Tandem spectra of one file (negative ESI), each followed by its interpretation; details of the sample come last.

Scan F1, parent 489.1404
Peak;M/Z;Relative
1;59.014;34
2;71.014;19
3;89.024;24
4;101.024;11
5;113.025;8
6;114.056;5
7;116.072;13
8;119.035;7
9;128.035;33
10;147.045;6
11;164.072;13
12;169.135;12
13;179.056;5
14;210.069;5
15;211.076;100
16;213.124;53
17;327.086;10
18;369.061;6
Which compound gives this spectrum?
Best ion formula, uncertain: C24H25O11-. CE 27.5.
Peak formulas, by exact mass: 369.061: C19H13O8-; 211.076: C14H11O2-; 179.056: C6H11O6-; 147.045: C9H7O2-; 119.035: C4H7O4-; 113.025: C5H5O3-; 101.024: C4H5O3-; 89.024: C3H5O3-; 71.014: C3H3O2-; 59.014: C2H3O2-

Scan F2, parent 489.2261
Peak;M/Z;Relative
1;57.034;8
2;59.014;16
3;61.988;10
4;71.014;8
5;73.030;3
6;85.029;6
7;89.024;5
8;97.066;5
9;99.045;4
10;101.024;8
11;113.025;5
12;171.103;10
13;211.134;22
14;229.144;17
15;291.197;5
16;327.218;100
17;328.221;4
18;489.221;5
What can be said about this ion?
Small ions: 171.103 C9H15O3-, 113.025 C5H5O3-, 101.024 C4H5O3-, 85.029 C4H5O2-, 71.014 C3H3O2-, 59.014 C2H3O2-, 57.034 C3H5O-. CE 27.5.

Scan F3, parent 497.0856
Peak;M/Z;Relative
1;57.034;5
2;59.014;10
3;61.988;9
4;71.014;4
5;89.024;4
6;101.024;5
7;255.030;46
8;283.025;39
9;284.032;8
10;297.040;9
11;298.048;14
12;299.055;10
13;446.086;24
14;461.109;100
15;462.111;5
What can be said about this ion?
Likely Chrysoeriol 7-O-glucoside, COc1cc(-c2cc(=O)c3c(O)cc(OC4OC(CO)C(O)C(O)C4O)cc3o2)ccc1O or a close isomer (C22H22O11, [M+Cl]-). Likely class: Flavonoids. CE 27.5.
Peak formulas, by exact mass: 461.109: C22H21O11- loss of HCl; 299.055: C10H16ClO8-; 298.048: C16H10O6-•; 297.040: C16H9O6-; 101.024: C4H5O3-; 71.014: C3H3O2-; 59.014: C2H3O2-; 57.034: C3H5O-
Structure candidates for C22H22O11 [M+Cl]-, most likely first: Chrysoeriol 7-O-glucoside, COc1cc(-c2cc(=O)c3c(O)cc(OC4OC(CO)C(O)C(O)C4O)cc3o2)ccc1O: 37%; COc1c(O)cc2oc(-c3ccc(OC4OC(CO)C(O)C(O)C4O)cc3)cc(=O)c2c1O: 6%; none of these: 57%

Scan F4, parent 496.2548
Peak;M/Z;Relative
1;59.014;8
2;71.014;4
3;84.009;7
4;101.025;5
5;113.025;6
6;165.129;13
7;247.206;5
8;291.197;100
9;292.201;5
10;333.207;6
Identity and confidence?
Small ions: 165.129 C11H17O-, 113.025 C5H5O3-, 101.025 C4H5O3-, 84.009 C3H2NO2-, 59.014 C2H3O2-. CE 27.5.

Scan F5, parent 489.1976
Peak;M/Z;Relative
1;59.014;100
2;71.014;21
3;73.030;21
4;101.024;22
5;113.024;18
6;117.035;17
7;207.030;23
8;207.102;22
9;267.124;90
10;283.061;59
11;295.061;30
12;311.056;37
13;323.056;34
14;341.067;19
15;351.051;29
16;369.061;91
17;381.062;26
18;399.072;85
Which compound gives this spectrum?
Ion formula C22H33O12-; adduct and structure open. CE 27.5.

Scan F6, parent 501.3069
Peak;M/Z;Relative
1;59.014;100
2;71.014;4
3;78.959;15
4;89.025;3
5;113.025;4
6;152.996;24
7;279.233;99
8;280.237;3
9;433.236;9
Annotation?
C26H45O9-; most likely C24H42O7 as [M+CH3COO]-. No structure assigned. CE 27.5.
Peak formulas, by exact mass: 279.233: C18H31O2-; 113.025: C5H5O3-; 71.014: C3H3O2-; 59.014: C2H3O2-

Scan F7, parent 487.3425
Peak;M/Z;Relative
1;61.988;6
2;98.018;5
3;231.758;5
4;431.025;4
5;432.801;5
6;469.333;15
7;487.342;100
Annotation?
Ion formula C30H47O5-; adduct and structure open. CE 27.5.

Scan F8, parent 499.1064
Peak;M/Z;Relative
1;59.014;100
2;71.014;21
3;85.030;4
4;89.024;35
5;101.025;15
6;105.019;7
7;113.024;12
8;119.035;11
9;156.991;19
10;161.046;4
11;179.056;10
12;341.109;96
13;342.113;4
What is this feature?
Small ions: 113.024 C5H5O3-, 105.019 C3H5O4-, 101.025 C4H5O3-, 89.024 C3H5O3-, 71.014 C3H3O2-, 59.014 C2H3O2-. CE 27.5.

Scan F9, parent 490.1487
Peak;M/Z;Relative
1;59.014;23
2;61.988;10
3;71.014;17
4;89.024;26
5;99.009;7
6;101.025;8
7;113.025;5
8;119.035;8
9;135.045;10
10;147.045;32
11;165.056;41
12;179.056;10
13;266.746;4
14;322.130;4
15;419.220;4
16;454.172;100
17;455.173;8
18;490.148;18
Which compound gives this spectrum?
Formula candidates: C21H29ClNO10-, score 0.08. Losses from the precursor: HCl to 454.172. Small ions: 119.035 C4H7O4-, 113.025 C5H5O3-, 101.025 C4H5O3-, 99.009 C4H3O3-, 89.024 C3H5O3-, 71.014 C3H3O2-, 59.014 C2H3O2-. CE 27.5.

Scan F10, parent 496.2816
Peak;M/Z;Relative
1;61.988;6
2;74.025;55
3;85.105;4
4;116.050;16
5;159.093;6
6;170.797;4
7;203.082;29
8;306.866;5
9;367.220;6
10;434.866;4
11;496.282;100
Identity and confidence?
Best ion formula, uncertain: C28H38N3O5-. Likely class: Carboxylic acids and derivatives. CE 27.5.
Peak formulas, by exact mass: 496.282: C28H38N3O5- (precursor); 203.082: C11H11N2O2-; 159.093: C10H11N2-; 116.050: C8H6N-; 74.025: C2H4NO2-

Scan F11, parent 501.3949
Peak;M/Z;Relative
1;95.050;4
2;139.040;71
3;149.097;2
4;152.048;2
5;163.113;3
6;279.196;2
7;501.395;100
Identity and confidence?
Best ion formula, uncertain: C32H53O4-. CE 27.5.
Peak formulas, by exact mass: 501.395: C32H53O4- (precursor); 139.040: C7H7O3-; 95.050: C6H7O-

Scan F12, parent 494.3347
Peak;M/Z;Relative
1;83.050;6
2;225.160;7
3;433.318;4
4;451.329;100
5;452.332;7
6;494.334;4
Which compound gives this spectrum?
Losses from the precursor: HNCO to 451.329. Small ions: 83.050 C5H7O-. CE 27.5.

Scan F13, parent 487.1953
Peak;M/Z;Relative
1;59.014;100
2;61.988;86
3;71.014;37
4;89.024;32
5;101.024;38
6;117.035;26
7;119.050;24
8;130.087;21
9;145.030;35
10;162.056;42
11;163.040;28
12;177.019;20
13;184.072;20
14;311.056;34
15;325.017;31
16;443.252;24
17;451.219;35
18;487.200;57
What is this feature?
Losses from the precursor: HCl to 451.219. Small ions: 130.087 C6H12NO2-, 119.050 C8H7O-, 101.024 C4H5O3-, 89.024 C3H5O3-, 71.014 C3H3O2-, 59.014 C2H3O2-. CE 27.5.

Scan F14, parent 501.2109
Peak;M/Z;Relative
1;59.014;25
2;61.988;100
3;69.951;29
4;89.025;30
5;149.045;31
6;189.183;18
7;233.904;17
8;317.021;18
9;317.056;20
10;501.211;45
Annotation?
Small ions: 89.025 C3H5O3-, 59.014 C2H3O2-. CE 27.5.

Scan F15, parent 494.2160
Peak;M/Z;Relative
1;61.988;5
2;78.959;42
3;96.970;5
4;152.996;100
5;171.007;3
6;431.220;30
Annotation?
C21H37NO10P-; most likely C21H38NO10P as [M-H]-. No structure assigned. Likely class: Glycerophospholipids. CE 27.5.
Peak formulas, by exact mass: 152.996: C3H6O5P-; 96.970: H2O4P-; 78.959: O3P-

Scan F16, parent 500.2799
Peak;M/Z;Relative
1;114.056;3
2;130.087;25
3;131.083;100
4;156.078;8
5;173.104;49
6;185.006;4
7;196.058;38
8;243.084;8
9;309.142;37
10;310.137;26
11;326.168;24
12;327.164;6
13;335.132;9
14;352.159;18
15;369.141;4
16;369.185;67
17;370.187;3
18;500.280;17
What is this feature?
Small ions: 173.104 C6H13N4O2-, 156.078 C6H10N3O2-, 131.083 C5H11N2O2-, 130.087 C6H12NO2-. CE 27.5.

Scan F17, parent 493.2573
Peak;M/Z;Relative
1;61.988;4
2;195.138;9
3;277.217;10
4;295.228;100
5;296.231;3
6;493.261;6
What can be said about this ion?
Unknown. CE 27.5.

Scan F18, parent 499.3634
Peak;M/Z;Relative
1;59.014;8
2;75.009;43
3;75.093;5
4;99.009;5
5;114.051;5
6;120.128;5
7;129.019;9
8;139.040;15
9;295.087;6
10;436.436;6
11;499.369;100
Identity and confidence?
Small ions: 139.040 C7H7O3-, 99.009 C4H3O3-, 75.093 C3H11N2-, 75.009 C2H3O3-, 59.014 C2H3O2-. CE 27.5.

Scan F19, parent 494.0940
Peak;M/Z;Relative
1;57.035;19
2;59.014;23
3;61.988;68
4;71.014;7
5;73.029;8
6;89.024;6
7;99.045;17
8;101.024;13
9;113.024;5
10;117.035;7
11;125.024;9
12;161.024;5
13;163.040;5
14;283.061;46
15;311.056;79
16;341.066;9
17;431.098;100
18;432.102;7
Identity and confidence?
Best ion formula, uncertain: C21H20NO13-. CE 27.5.
Peak formulas, by exact mass: 341.066: C18H13O7-; 311.056: C17H11O6-; 283.061: C16H11O5-; 163.040: C9H7O3-; 161.024: C9H5O3-; 125.024: C6H5O3-; 117.035: C8H5O-; 113.024: C5H5O3-; 101.024: C4H5O3-; 99.045: C5H7O2-; 89.024: C3H5O3-; 73.029: C3H5O2-; 71.014: C3H3O2-; 59.014: C2H3O2-; 57.035: C3H5O-

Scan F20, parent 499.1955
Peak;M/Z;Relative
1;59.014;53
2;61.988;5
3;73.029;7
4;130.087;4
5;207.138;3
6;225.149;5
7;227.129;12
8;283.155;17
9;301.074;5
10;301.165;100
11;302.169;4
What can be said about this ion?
Small ions: 73.029 C3H5O2-, 59.014 C2H3O2-. CE 27.5.

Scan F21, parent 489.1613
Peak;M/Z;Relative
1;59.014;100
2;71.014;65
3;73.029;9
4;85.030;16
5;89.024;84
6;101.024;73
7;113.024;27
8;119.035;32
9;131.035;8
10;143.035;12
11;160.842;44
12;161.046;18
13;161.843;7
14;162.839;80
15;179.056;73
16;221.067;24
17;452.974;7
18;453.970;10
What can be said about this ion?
Small ions: 119.035 C4H7O4-, 113.024 C5H5O3-, 101.024 C4H5O3-, 89.024 C3H5O3-, 85.030 C4H5O2-, 73.029 C3H5O2-, 71.014 C3H3O2-, 59.014 C2H3O2-. CE 27.5.

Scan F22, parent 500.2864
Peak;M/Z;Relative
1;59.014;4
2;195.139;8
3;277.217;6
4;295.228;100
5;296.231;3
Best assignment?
Formula candidates: C25H42NO9-, score 0.90. Under C25H42NO9-: fragment formulas: 295.228 C18H31O3-, 277.217 C18H29O2-, 195.139 C12H19O2-, 59.014 C2H3O2-. CE 27.5.

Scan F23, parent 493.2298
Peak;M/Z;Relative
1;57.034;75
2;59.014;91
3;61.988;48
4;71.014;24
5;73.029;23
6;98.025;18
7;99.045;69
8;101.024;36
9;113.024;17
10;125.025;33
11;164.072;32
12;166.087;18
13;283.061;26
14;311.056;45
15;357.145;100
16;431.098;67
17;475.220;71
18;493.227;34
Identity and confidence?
Best ion formula, uncertain: C22H37O12-. CE 27.5.
Peak formulas, by exact mass: 493.227: C22H37O12- (precursor); 475.220: C22H35O11- loss of H2O; 125.025: C6H5O3-; 113.024: C5H5O3-; 101.024: C4H5O3-; 99.045: C5H7O2-; 73.029: C3H5O2-; 71.014: C3H3O2-; 59.014: C2H3O2-; 57.034: C3H5O-

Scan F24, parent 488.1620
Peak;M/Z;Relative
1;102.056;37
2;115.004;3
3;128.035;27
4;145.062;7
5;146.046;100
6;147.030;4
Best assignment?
Small ions: 146.046 C5H8NO4-, 145.062 C5H9N2O3-, 128.035 C5H6NO3-, 102.056 C4H8NO2-. CE 27.5.

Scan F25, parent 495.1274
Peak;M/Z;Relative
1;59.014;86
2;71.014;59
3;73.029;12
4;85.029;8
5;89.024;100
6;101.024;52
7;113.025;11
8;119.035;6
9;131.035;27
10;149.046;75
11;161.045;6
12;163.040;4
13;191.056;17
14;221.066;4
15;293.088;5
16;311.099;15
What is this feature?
Small ions: 149.046 C5H9O5-, 131.035 C5H7O4-, 119.035 C4H7O4-, 113.025 C5H5O3-, 101.024 C4H5O3-, 89.024 C3H5O3-, 85.029 C4H5O2-, 73.029 C3H5O2-, 71.014 C3H3O2-, 59.014 C2H3O2-. CE 27.5.

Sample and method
Organism listed for the study: Pinellia ternata
Instrument: Q Exactive
Study: Reference metabolome of Pinellia ternata, several tissues, redundant spectra removed
